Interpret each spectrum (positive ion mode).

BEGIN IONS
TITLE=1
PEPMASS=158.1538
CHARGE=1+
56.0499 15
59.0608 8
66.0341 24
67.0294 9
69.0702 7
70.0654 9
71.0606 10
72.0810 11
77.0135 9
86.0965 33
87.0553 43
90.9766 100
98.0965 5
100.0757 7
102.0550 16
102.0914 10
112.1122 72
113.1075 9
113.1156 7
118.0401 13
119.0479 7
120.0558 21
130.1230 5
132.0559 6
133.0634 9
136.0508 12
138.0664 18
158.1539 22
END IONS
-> Ion C9H20NO+, likely [M+H]+ of C9H19NO; structure open. Much of the strong signal is not assigned to this ion. RT 7.4 min.

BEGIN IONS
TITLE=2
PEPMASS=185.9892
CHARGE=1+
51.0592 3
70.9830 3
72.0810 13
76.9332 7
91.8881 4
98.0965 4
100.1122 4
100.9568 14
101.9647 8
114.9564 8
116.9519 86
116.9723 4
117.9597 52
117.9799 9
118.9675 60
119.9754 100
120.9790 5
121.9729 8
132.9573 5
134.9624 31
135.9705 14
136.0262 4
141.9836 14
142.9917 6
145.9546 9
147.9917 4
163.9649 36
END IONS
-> Reads as inorganic or metal-containing ion. RT 6.3 min.

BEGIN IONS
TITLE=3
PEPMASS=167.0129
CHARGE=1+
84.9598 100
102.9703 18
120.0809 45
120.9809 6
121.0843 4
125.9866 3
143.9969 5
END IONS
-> Reads as calcium adduct ion (CaC5H7N2O2+). RT 3.2 min.

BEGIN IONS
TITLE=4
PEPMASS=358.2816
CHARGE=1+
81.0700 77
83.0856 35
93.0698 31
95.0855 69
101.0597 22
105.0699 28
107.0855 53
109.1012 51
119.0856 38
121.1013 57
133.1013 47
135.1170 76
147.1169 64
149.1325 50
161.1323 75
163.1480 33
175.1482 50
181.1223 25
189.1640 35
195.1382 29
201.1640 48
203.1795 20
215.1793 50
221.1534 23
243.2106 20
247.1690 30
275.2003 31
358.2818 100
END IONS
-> Fragments with one fitting formula: 163.1480 C12H19+, 161.1323 C12H17+, 149.1325 C11H17+, 147.1169 C11H15+, 135.1170 C10H15+, 133.1013 C10H13+, 121.1013 C9H13+, 119.0856 C9H11+, 109.1012 C8H13+, 107.0855 C8H11+, 105.0699 C8H9+, 101.0597 C5H9O2+, 95.0855 C7H11+, 93.0698 C7H9+, 83.0856 C6H11+, 81.0700 C6H9+. No formula scored well. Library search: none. RT 4.9 min.

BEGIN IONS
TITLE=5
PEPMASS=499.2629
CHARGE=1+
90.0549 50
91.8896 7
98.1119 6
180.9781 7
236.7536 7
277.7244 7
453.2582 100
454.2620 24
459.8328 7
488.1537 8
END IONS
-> Neutral losses: CH2O2 to 453.2582. Fragments with one fitting formula: 90.0549 C3H8NO2+. No formula scored well. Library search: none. RT 4.2 min.

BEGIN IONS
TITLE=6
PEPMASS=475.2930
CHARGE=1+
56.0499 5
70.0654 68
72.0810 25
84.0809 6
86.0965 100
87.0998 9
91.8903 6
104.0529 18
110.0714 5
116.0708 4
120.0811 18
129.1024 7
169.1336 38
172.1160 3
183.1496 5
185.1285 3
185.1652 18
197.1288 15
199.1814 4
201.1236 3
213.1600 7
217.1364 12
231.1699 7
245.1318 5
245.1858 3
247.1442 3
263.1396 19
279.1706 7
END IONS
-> Ion C25H39N4O5+, likely [M+H]+ of C25H38N4O5; structure open. A better scan would help confirm this. RT 3.0 min.
Annotated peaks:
- 279.1706 C15H23N2O3+
- 263.1396 C14H19N2O3+
- 245.1318 C19H17+
- 231.1699 C11H23N2O3+
- 213.1600 C11H21N2O2+
- 197.1288 C10H17N2O2+
- 185.1652 C10H21N2O+
- 183.1496 C10H19N2O+
- 169.1336 C9H17N2O+
- 129.1024 C6H13N2O+
- 120.0811 C8H10N+
- 110.0714 C5H8N3+
- 86.0965 C5H12N+
- 84.0809 C5H10N+
- 72.0810 C4H10N+
- 70.0654 C4H8N+
- 56.0499 C3H6N+
Ranked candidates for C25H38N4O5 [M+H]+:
- CCC(C)C(NC(=O)C1CCCN1C(=O)C(Cc1ccccc1)NC(=O)C(N)C(C)C)C(=O)O (in silico), p=10%
- CC(C)CC(NC(=O)C1CCCN1C(=O)C(Cc1ccccc1)NC(=O)C(N)C(C)C)C(=O)O (in silico), p=4%
- not listed, p=86%

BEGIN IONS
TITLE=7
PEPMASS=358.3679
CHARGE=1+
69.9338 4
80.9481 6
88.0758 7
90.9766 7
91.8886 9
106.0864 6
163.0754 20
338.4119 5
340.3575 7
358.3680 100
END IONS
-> Composition C22H48NO2+; not identified further. RT 5.5 min.

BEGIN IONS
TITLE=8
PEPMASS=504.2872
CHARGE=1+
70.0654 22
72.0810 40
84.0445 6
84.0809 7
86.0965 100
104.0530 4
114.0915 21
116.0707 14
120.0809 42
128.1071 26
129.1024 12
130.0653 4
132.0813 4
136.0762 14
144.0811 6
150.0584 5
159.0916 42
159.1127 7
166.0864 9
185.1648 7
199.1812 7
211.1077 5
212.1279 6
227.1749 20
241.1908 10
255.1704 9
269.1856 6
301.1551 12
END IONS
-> Fragments with one fitting formula: 166.0864 C9H12NO2+, 159.1127 C7H15N2O2+, 159.0916 C10H11N2+, 144.0811 C10H10N+, 136.0762 C8H10NO+, 129.1024 C6H13N2O+, 128.1071 C7H14NO+, 120.0809 C8H10N+, 116.0707 C5H10NO2+, 114.0915 C6H12NO+, 86.0965 C5H12N+, 84.0809 C5H10N+, 84.0445 C4H6NO+, 72.0810 C4H10N+, 70.0654 C4H8N+. Commonly read as 159.0916 (tryptophan immonium), 120.0809 (phenylalanine immonium), 86.0965 (leucine or isoleucine immonium), though other structures fit. No formula scored well. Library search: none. RT 3.1 min.

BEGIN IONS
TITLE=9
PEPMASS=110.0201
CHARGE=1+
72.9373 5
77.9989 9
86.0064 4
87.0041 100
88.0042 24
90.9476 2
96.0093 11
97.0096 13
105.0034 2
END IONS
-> Reads as magnesium adduct ion (MgC2H4N3O+). RT 5.3 min.

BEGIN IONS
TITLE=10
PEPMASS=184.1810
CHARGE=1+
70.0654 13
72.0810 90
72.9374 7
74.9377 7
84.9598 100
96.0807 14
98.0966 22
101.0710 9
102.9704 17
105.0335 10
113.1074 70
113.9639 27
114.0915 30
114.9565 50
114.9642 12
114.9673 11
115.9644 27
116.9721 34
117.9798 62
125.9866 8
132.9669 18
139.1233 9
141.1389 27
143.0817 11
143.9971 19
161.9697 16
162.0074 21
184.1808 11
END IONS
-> Tentative composition C10H22N3+. Another ion of the same compound would help confirm this. Much of the strong signal is not assigned to this ion. RT 4.7 min.

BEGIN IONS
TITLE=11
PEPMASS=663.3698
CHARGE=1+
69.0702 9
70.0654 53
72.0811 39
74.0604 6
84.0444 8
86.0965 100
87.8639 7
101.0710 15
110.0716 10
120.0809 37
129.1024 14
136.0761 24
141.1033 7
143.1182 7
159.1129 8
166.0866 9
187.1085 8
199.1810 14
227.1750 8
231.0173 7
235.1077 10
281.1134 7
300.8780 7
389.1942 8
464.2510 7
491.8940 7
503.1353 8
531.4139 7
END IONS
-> Ion C32H51N6O9+, likely [M+H]+ of C32H50N6O9; structure open. A better scan would help confirm this. RT 3.1 min.
Annotated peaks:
- 464.2510 C22H34N5O6+
- 389.1942 C18H25N6O4+
- 281.1134 C13H17N2O5+
- 235.1077 C12H15N2O3+
- 227.1750 C12H23N2O2+
- 199.1810 C11H23N2O+
- 187.1085 C8H15N2O3+
- 166.0866 C9H12NO2+
- 159.1129 C7H15N2O2+
- 143.1182 C7H15N2O+
- 141.1033 C7H13N2O+
- 136.0761 C8H10NO+
- 129.1024 C6H13N2O+
- 120.0809 C8H10N+
- 110.0716 C5H8N3+
- 101.0710 C4H9N2O+
- 86.0965 C5H12N+
- 84.0444 C4H6NO+
- 74.0604 C3H8NO+
- 72.0811 C4H10N+
- 70.0654 C4H8N+
- 69.0702 C5H9+

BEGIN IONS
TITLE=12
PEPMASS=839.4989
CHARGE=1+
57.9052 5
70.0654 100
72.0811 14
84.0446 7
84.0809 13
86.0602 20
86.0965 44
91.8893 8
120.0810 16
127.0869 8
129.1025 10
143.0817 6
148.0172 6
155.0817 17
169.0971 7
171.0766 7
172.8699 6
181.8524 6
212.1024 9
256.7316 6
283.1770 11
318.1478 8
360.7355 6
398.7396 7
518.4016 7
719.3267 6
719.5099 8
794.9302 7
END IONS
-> Fragments with one fitting formula: 171.0766 C7H11N2O3+, 169.0971 C8H13N2O2+, 155.0817 C7H11N2O2+, 143.0817 C6H11N2O2+, 129.1025 C6H13N2O+, 127.0869 C6H11N2O+, 120.0810 C8H10N+, 86.0965 C5H12N+, 86.0602 C4H8NO+, 84.0809 C5H10N+, 84.0446 C4H6NO+, 72.0811 C4H10N+, 70.0654 C4H8N+. Commonly read as 120.0810 (phenylalanine immonium), 86.0965 (leucine or isoleucine immonium), 70.0654 (proline immonium), though other structures fit. No formula scored well. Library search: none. RT 3.0 min.

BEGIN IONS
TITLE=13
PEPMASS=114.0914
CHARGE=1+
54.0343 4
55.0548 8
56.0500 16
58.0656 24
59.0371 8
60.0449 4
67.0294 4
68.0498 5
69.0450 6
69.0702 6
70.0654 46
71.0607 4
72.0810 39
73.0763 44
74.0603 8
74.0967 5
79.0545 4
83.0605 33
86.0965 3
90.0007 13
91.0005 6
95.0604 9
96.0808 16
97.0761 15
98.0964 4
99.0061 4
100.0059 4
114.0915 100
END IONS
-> Ion C6H12NO+, likely [M+H]+ of C6H11NO; structure open. RT 8.3 min.
Annotated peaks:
- 114.0915 C6H12NO+ (precursor)
- 96.0808 C6H10N+
- 86.0965 C5H12N+
- 79.0545 C6H7+
- 74.0603 C3H8NO+
- 72.0810 C4H10N+
- 70.0654 C4H8N+
- 69.0702 C5H9+
- 68.0498 C4H6N+
- 60.0449 C2H6NO+
- 58.0656 C3H8N+
- 56.0500 C3H6N+
- 55.0548 C4H7+
- 54.0343 C3H4N+

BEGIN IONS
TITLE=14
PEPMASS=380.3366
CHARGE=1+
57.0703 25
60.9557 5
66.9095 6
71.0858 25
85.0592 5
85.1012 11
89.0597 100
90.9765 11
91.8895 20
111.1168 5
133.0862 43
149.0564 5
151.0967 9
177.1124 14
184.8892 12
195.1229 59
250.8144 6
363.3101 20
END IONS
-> [M+NH4]+ of C20H42O5; probably 3,6,9,12-Tetraoxatetracosan-1-ol, CCCCCCCCCCCCOCCOCCOCCOCCO or a near isomer. Likely class: Organooxygen compounds. RT 6.1 min.
Annotated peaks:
- 363.3101 C20H43O5+
- 195.1229 C8H19O5+
- 151.0967 C6H15O4+
- 111.1168 C8H15+
- 85.1012 C6H13+
- 71.0858 C5H11+
- 57.0703 C4H9+
Ranked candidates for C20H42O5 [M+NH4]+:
- 3,6,9,12-Tetraoxatetracosan-1-ol, CCCCCCCCCCCCOCCOCCOCCOCCO, p=78%
- 2-[2-[2-[2-(5-methylundecoxy)ethoxy]ethoxy]ethoxy]ethanol, CCCCCCC(C)CCCCOCCOCCOCCOCCO, p=5%
- not listed, p=17%

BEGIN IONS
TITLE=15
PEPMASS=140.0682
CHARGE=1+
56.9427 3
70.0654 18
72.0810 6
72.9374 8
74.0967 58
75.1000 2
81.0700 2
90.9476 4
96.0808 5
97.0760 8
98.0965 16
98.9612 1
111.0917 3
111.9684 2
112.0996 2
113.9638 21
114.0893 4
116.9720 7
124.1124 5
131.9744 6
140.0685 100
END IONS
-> Fragments with one fitting formula: 72.0810 C4H10N+, 70.0654 C4H8N+. Commonly read as 70.0654 (proline immonium), though other structures fit. No formula scored well. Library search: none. RT 4.8 min.

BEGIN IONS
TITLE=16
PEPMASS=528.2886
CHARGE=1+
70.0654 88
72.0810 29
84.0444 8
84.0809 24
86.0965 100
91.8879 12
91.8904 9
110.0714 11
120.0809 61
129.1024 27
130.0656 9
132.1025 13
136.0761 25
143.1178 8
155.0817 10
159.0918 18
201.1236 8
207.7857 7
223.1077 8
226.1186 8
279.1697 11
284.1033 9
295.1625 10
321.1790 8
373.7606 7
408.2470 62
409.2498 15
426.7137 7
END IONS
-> Fragments with one fitting formula: 159.0918 C10H11N2+, 155.0817 C7H11N2O2+, 143.1178 C7H15N2O+, 136.0761 C8H10NO+, 132.1025 C6H14NO2+, 130.0656 C9H8N+, 129.1024 C6H13N2O+, 120.0809 C8H10N+, 110.0714 C5H8N3+, 86.0965 C5H12N+, 84.0809 C5H10N+, 84.0444 C4H6NO+, 72.0810 C4H10N+, 70.0654 C4H8N+. Commonly read as 159.0918 (tryptophan immonium), 136.0761 (tyrosine immonium), 120.0809 (phenylalanine immonium), though other structures fit. Formula candidates: C29H42N3O4S+, score 0.13. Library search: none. RT 3.0 min.

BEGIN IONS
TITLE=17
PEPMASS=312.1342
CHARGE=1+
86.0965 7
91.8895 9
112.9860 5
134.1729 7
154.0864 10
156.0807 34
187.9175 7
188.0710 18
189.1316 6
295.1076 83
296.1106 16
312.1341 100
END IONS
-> Ion C17H18N3O3+, likely [M+H]+ of C17H17N3O3; structure open. RT 3.4 min.
Annotated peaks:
- 312.1341 C17H18N3O3+ (precursor)
- 295.1076 C17H15N2O3+
- 188.0710 C11H10NO2+
- 156.0807 C11H10N+
- 154.0864 C8H12NO2+
- 86.0965 C5H12N+

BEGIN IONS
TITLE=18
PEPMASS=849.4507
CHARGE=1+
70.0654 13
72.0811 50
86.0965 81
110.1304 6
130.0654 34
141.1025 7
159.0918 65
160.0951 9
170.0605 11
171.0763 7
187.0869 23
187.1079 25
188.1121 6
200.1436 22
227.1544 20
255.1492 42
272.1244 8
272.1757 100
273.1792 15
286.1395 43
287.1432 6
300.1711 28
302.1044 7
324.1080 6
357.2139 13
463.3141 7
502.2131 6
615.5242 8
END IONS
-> [M+H]+ of C43H60N8O10; a weak lead is CCC(C)C(NC(=O)C(N)Cc1c[nH]c2ccccc12)C(=O)NC(CC(C)C)C(=O)NCC(=O)NC(CC(=O)O)C(=O)NC(C(=O)NC(Cc1ccccc1)C(=O)O)C(C)C or something close to it. Likely class: Polypeptides. RT 3.6 min.
Annotated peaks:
- 324.1080 C15H18NO7+
- 302.1044 C17H12N5O+
- 300.1711 C17H22N3O2+
- 286.1395 C12H20N3O5+
- 272.1757 C16H22N3O+
- 272.1244 C11H18N3O5+
- 255.1492 C16H19N2O+
- 227.1544 C15H19N2+
- 200.1436 C14H18N+
- 187.1079 C8H15N2O3+
- 187.0869 C11H11N2O+
- 171.0763 C7H11N2O3+
- 170.0605 C11H8NO+
- 159.0918 C10H11N2+
- 141.1025 C7H13N2O+
- 130.0654 C9H8N+
- 86.0965 C5H12N+
- 72.0811 C4H10N+
- 70.0654 C4H8N+

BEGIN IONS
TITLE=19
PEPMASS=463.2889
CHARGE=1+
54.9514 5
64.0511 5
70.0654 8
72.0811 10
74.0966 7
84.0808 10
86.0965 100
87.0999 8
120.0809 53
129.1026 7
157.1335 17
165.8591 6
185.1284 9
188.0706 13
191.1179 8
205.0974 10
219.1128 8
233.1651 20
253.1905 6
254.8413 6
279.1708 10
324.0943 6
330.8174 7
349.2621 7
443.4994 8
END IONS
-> Fragments with one fitting formula: 157.1335 C8H17N2O+, 129.1026 C6H13N2O+, 120.0809 C8H10N+, 86.0965 C5H12N+, 84.0808 C5H10N+, 74.0966 C4H12N+, 72.0811 C4H10N+, 70.0654 C4H8N+. Commonly read as 120.0809 (phenylalanine immonium), 86.0965 (leucine or isoleucine immonium), though other structures fit. No formula scored well. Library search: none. RT 3.2 min.

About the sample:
Organism: Bacteroides massiliensis
Mass spectrometer: Q Exactive
Preparation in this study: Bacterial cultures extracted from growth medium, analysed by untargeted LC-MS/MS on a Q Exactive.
Sample: treatment: bile acids added; material: bacterial culture; time: 0 h; strain: G000312445 | Phocaeicola massiliensis B84634 = Timone 84634 = DSM 17679 = JCM 13223
Dataset: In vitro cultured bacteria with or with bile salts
Keywords: Bile acids, Mono-culture
Repository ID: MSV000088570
